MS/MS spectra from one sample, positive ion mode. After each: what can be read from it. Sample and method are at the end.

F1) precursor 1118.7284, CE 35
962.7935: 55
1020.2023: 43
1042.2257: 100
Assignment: Tentative composition C60H96N9O11+. This ion alone may not settle the call. Some main peaks are unassigned, so the spectrum may be mixed. RT = 37.2 min

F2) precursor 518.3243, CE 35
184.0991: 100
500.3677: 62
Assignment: Tentative composition C26H49NO7P+. A better scan would help confirm this. Some main peaks are unassigned, so the spectrum may be mixed. RT = 36.9 min

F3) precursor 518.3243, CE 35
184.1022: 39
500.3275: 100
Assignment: Tentative composition C26H49NO7P+. A better scan would help confirm this. Some main peaks are unassigned, so the spectrum may be mixed. RT = 37.5 min

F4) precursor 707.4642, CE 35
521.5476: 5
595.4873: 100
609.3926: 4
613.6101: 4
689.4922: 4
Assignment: A weak lead: PA 35:3, C38H69O8P, [M+Na]+. This ion alone may not settle the call. RT = 39.6 min

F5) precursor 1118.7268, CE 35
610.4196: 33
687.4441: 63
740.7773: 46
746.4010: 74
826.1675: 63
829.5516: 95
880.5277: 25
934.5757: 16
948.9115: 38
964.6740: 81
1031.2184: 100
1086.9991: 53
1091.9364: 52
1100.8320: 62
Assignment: Tentative composition C60H96N9O11+. This ion alone may not settle the call. Some main peaks are unassigned, so the spectrum may be mixed. RT = 37.5 min

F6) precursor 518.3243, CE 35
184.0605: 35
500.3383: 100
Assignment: Tentative composition C26H49NO7P+. A better scan would help confirm this. Some main peaks are unassigned, so the spectrum may be mixed. RT = 37.5 min

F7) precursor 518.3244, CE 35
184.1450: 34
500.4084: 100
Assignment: Tentative composition C26H49NO7P+. A better scan would help confirm this. Some main peaks are unassigned, so the spectrum may be mixed. RT = 37.5 min

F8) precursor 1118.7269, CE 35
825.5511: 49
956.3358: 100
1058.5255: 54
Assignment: Tentative composition C60H96N9O11+. This ion alone may not settle the call. Some main peaks are unassigned, so the spectrum may be mixed. RT = 37.7 min

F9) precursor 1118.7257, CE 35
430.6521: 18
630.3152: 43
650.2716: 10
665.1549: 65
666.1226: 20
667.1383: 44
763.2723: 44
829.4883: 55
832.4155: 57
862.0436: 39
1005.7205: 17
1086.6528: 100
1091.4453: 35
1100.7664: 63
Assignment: Tentative composition C60H96N9O11+. This ion alone may not settle the call. Some main peaks are unassigned, so the spectrum may be mixed. RT = 38.4 min

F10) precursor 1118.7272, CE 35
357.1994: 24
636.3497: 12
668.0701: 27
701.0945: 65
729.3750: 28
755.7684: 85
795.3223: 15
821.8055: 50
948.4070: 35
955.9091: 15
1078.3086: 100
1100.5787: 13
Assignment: Tentative composition C60H96N9O11+. This ion alone may not settle the call. Some main peaks are unassigned, so the spectrum may be mixed. RT = 39.5 min

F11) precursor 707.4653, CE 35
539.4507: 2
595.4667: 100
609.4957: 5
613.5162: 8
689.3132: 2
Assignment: Likely formula C40H67O8P ([M+H]+, ion C40H68O8P+). RT = 37.9 min.
Ranked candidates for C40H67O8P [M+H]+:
- CCC=CCC=CCC=CCC=CCC=CCCCCCC(=O)OC(COC(=O)CCCCCCCC=CCCCC)COP(=O)(O)OC 0.14
- CCC=CCC=CCC=CCC=CCCCCC(=O)OC(COC(=O)CCCCCCCC=CCC=CCCCCC)COP(=O)(O)OC 0.10
- CCC=CCC=CCC=CCCCCCCCCCC(=O)OC(COC(=O)CCCCCC=CCC=CCC=CCC)COP(=O)(O)OC 0.09
- CCC=CCC=CCC=CCCCCCCCC(=O)OCC(COP(=O)(O)OC)OC(=O)CCCCCCCC=CCC=CCC=CCC 0.09
- CCC=CCC=CCC=CCC=CCCCCCCC(=O)OC(COC(=O)CCCCCCCC=CCC=CCCC)COP(=O)(O)OC 0.08
- other 0.50

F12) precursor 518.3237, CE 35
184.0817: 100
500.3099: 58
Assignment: Tentative composition C26H49NO7P+. A better scan would help confirm this. RT = 36.9 min

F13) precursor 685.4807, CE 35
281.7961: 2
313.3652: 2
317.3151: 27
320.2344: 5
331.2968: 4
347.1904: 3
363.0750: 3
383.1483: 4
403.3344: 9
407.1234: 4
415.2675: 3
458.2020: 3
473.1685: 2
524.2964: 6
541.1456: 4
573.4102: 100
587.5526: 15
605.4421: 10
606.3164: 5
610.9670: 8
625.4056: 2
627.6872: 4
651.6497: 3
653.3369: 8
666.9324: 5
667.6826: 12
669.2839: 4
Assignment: A weak lead: PA 35:3, C38H69O8P, [M+H]+. A better scan would help confirm this. RT = 37.9 min.
Assigned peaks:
- 403.3344 = C23H48O3P+

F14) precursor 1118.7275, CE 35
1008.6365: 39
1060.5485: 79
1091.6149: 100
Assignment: Tentative composition C60H96N9O11+. This ion alone may not settle the call. Some main peaks are unassigned, so the spectrum may be mixed. RT = 37.9 min

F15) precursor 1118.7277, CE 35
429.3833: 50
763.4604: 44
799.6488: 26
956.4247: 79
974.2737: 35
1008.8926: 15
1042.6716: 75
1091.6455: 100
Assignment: Tentative composition C60H96N9O11+. This ion alone may not settle the call. Some main peaks are unassigned, so the spectrum may be mixed. RT = 39.1 min

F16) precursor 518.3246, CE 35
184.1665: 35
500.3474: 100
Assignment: Tentative composition C26H49NO7P+. A better scan would help confirm this. Some main peaks are unassigned, so the spectrum may be mixed. RT = 37.6 min

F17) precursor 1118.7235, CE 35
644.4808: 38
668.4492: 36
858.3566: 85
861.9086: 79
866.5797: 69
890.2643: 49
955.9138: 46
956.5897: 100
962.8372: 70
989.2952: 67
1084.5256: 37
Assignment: Tentative composition C60H96N9O11+. This ion alone may not settle the call. Some main peaks are unassigned, so the spectrum may be mixed. RT = 36.8 min

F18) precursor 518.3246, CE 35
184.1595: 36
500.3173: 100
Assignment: Tentative composition C26H49NO7P+. A better scan would help confirm this. RT = 37.5 min.
Assigned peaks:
- 500.3173 = C26H47NO6P+ loss of H2O

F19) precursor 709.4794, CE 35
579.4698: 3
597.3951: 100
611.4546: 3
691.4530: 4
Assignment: Tentatively CCC=CCC=CCC=CCCCCCCCC(=O)OC(COC(=O)CCCCCCCC=CCC=CCCCCC)COP(=O)(O)OC or a related isomer (C40H69O8P, [M+H]+). A better scan would help confirm this. RT = 38.5 min.
Ranked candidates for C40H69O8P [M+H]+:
- CCC=CCC=CCC=CCCCCCCCCCC(=O)OC(COC(=O)CCCCCCCC=CCC=CCCC)COP(=O)(O)OC 0.11
- CCC=CCC=CCC=CCC=CCCCCCCCCC(=O)OC(COC(=O)CCCCCCCC=CCCCC)COP(=O)(O)OC 0.07
- CCC=CCC=CCC=CCCCCCCCC(=O)OC(COC(=O)CCCCCCCC=CCC=CCCCCC)COP(=O)(O)OC 0.07
- CCC=CCC=CCC=CCC=CCCCCCCC(=O)OC(COC(=O)CCCCCCCC=CCCCCCC)COP(=O)(O)OC 0.06
- CCC=CCC=CCC=CCCCCCC(=O)OC(COC(=O)CCCCCCCCCC=CCC=CCCCCC)COP(=O)(O)OC 0.05
- other 0.64
Assigned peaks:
- 597.3951 = C33H58O7P+ loss of C7H12O

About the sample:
Species named by the depositors: Brassica oleracea var. capitata
Acquired on: LTQ-FT (Thermo Fisher Scientific)
Run details: organism: Brassica oleracea var. capitata; cultivar: Kinkei201gou; tissue: leaf
Study: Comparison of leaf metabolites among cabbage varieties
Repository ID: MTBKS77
